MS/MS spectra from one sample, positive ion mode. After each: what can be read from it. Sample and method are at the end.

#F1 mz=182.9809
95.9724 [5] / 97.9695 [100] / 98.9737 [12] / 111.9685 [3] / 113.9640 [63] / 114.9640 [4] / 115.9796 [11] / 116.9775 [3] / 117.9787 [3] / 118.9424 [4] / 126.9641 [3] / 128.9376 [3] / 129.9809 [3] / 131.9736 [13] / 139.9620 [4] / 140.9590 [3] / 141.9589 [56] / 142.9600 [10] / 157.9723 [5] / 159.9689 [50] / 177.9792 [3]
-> Likely inorganic or metal-containing ion. tR 899 s.

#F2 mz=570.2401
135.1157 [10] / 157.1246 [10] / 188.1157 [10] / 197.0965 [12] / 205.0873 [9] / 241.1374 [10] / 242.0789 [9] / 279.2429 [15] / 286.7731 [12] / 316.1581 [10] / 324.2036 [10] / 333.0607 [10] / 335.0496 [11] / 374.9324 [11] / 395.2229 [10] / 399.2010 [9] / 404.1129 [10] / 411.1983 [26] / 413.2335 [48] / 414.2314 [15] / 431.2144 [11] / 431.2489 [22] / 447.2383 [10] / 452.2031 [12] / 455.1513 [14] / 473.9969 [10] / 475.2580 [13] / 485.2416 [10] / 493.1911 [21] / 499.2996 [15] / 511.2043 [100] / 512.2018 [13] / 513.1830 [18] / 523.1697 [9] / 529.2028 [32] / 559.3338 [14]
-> Formula candidates: C31H35F3N3O2S+ 0.42. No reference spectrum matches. tR 343 s.

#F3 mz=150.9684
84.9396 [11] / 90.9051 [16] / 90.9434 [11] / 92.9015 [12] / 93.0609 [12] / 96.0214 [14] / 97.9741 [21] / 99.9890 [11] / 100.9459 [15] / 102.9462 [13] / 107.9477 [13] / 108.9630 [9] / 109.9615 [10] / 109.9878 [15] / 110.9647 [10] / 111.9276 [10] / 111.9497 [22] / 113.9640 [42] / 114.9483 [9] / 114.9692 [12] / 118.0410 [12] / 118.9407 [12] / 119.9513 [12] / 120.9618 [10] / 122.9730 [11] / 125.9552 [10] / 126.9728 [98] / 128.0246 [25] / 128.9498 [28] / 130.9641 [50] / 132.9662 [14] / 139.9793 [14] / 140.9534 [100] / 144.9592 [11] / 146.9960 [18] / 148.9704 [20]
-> Likely inorganic or metal-containing ion. tR 898 s.

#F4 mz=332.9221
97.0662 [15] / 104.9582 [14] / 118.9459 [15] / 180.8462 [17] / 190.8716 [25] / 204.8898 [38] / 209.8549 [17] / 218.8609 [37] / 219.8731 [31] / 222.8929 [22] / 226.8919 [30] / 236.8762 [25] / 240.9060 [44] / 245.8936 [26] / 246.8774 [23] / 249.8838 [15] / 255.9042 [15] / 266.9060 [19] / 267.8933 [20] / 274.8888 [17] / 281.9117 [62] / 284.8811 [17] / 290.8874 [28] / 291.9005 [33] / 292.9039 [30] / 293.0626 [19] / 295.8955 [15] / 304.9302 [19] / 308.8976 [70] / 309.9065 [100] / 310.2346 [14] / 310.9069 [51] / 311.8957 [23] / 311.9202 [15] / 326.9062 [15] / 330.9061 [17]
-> Likely inorganic or metal-containing ion. tR 898 s.

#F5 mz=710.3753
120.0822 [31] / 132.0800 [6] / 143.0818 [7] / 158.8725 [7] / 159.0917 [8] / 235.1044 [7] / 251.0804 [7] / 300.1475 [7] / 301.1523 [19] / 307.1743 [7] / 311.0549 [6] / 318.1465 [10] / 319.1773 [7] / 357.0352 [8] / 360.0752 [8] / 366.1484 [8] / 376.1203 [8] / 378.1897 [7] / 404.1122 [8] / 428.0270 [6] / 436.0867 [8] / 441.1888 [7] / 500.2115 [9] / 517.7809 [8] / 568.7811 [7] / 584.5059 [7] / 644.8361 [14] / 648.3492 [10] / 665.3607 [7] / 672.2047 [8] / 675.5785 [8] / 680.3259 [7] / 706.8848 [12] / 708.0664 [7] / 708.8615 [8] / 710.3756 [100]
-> Low-mass fragments fit 159.0917 C10H11N2+, 143.0818 C6H11N2O2+, 132.0800 C9H10N+. Often a marker: 159.0917 (tryptophan immonium); isomers are possible. No confident formula. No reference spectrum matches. tR 219 s.

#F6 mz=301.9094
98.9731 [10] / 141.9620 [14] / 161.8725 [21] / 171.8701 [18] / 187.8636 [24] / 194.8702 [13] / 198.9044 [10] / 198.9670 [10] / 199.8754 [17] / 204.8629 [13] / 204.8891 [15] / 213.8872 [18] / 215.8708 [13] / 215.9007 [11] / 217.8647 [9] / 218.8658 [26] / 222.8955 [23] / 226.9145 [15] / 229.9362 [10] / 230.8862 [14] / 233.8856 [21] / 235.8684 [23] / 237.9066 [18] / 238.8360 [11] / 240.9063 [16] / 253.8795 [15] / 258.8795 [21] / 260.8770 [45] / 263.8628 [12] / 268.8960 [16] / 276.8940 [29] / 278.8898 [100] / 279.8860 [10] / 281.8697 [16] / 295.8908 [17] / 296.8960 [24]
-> Likely inorganic or metal-containing ion. tR 900 s.

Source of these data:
Sample origin: Mus musculus
Acquired on: maXis
Genotype: wild type
Treatment: high-fat diet
Material: feces
Time: 11 months
Strain: C57Bl/6
Method: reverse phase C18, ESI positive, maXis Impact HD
Health: NASH, obesity, HCC
Extract: ethanol-water (9:1)
Antibiotics: none
Data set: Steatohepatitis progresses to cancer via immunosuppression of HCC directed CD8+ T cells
